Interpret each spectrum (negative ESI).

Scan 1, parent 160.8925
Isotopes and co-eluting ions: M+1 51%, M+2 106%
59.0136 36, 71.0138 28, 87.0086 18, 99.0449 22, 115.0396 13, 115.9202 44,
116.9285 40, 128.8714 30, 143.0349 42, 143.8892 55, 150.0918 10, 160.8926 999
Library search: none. Formula: undetermined. RT 7.2 min. CE 40.

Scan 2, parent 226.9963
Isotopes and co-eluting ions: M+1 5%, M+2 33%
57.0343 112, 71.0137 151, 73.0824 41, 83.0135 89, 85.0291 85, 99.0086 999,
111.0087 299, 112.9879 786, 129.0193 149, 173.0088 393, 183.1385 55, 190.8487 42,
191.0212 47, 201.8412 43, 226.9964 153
Likely formula C6H9ClO7 ([M-H]-, ion C6H8ClO7-). Confidence 0.80. RT 7.2 min. CE 40.
Ranked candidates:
  O=C1OC(C(O)CO)C2(O)OC12O as [M+Cl]-, p=8%
  5-[(1S)-1,2-dihydroxyethyl]-4-hydroperoxyoxolane-2,3-dione, O=C1OC(C(O)CO)C(OO)C1=O as [M+Cl]-, p=7%
  5-[(1S)-1,2-dihydroxyethyl]-3,3-dihydroxyoxolane-2,4-dione, O=C1OC(C(O)CO)C(=O)C1(O)O as [M+Cl]-, p=6%
  O=C(O)C(O)C(O)C(Cl)C(O)C(=O)O as [M-H]- (in silico), p=4%
  other, p=75%
Peaks:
  57.0343: C3H5O- loss of C3H3ClO6
  71.0137: C3H3O2- loss of C3H5ClO5
  83.0135: C4H3O2- loss of C2H5ClO5
  85.0291: C4H5O2- loss of C2H3ClO5
  99.0086: C4H3O3- loss of C2H5ClO4
  111.0087: C5H3O3- loss of CH5ClO4
  112.9879: C4HO4- loss of C2H7ClO3
  129.0193: C5H5O4- loss of CH3ClO3
  173.0088: C6H5O6- loss of H3ClO
  226.9964: C6H8ClO7- precursor

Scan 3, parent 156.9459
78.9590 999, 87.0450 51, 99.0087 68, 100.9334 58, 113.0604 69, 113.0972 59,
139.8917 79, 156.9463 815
Likely inorganic or metal-containing ion. Confidence 0.80. The spectrum may be mixed. RT 7.2 min. CE 40.

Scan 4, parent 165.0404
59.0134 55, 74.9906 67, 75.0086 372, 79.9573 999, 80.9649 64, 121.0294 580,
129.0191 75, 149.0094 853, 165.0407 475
Composition C5H9O6-; not identified further. The spectrum may be mixed. RT 7.2 min. CE 40.

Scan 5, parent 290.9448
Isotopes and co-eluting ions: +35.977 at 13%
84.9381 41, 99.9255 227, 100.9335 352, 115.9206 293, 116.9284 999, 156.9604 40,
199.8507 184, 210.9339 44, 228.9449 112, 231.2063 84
Likely inorganic or metal-containing ion. Confidence 0.80. RT 7.2 min. CE 40.

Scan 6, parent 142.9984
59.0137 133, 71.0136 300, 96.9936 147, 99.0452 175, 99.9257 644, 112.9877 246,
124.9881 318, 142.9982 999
Composition C5H3O5-; not identified further. Confidence 0.99. The spectrum may be mixed. RT 7.2 min. CE 40.
Peaks:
  59.0137: C2H3O2- loss of C3O3
  71.0136: C3H3O2- loss of C2O3
  96.9936: C4HO3- loss of CH2O2
  112.9877: C4HO4- loss of CH2O
  142.9982: C5H3O5- precursor

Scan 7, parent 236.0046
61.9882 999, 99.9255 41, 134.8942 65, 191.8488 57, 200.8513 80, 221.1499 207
Best ion formula, uncertain: C6H6NO9-. Confidence 0.58. RT 7.2 min. CE 40.

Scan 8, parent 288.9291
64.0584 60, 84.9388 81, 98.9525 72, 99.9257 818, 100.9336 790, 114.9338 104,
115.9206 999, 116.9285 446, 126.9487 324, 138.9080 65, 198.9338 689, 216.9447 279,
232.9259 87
Likely inorganic or metal-containing ion. Confidence 0.80. RT 7.2 min. CE 40.

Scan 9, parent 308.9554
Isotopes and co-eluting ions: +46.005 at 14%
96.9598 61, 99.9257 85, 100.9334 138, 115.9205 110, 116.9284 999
Likely inorganic or metal-containing ion. Confidence 0.80. RT 7.2 min. CE 40.

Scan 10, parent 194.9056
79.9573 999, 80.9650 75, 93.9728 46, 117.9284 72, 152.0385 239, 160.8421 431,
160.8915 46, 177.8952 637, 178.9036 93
Likely inorganic or metal-containing ion. Confidence 0.80. RT 7.1 min. CE 40.

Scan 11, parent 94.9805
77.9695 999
Best ion formula, uncertain: CH3O3S-. This spectrum alone may not be enough to confirm it. Much of the strong signal is not assigned to this ion. RT 7.1 min. CE 40.

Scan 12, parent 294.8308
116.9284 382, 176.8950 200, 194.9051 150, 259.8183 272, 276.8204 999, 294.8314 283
Likely inorganic or metal-containing ion. Confidence 0.80. RT 7.2 min. CE 40.

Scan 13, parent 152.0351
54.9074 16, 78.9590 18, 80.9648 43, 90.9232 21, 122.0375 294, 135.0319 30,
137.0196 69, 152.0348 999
Composition C7H6NO3-; not identified further. This scan alone may not settle the call. RT 7.1 min. CE 40.

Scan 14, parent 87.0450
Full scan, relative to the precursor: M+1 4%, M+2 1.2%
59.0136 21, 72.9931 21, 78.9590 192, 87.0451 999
Likely formula C4H8O2 ([M-H]-, ion C4H7O2-). RT 7.1 min. CE 40.

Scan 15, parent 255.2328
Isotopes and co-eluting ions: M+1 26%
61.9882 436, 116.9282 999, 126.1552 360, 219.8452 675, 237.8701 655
Composition C16H31O2-; not identified further. Much of the strong signal is not assigned to this ion. RT 7.2 min. CE 40.

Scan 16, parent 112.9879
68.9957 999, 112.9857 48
Composition C4HO4-; not identified further. This scan alone may not settle the call. The spectrum may be mixed. RT 7.1 min. CE 40.

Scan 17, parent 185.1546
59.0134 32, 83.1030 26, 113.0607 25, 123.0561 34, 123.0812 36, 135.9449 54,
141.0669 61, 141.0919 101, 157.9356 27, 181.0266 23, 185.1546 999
Likely formula C11H22O2 ([M-H]-, ion C11H21O2-). RT 7.2 min. CE 40.

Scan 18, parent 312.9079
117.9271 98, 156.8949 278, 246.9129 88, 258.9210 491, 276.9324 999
Likely inorganic or metal-containing ion. Confidence 0.65. RT 7.1 min. CE 40.

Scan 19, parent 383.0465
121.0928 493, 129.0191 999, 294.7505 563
Best ion formula, uncertain: C12H15O14-. RT 7.1 min. CE 40.

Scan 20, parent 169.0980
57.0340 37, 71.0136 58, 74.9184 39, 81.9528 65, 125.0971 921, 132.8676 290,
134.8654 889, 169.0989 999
Composition C8H13N2O2-; not identified further. This scan alone may not settle the call. The spectrum may be mixed. RT 7.2 min. CE 40.

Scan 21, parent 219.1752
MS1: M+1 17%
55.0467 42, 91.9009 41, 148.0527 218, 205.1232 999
Best ion formula, uncertain: C15H23O-. Much of the strong signal is not assigned to this ion. RT 7.2 min. CE 40.

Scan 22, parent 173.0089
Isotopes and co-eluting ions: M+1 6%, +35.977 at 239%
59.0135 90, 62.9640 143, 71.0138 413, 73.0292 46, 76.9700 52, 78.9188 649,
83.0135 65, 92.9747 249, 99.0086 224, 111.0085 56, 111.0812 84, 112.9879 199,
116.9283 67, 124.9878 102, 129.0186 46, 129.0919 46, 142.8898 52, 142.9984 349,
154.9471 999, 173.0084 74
Composition C6H5O6-; not identified further. Much of the strong signal is not assigned to this ion. RT 7.2 min. CE 40.

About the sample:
MS platform: Thermo Q Exactive HF-X Orbitrap
Run type: pooled QC
Method: data-dependent MS/MS, negative mode
Run details: chromatography: HILIC; SeQuant ZIC- pHILIC (150 x 2.1mm,5um); material: Brain
Dataset: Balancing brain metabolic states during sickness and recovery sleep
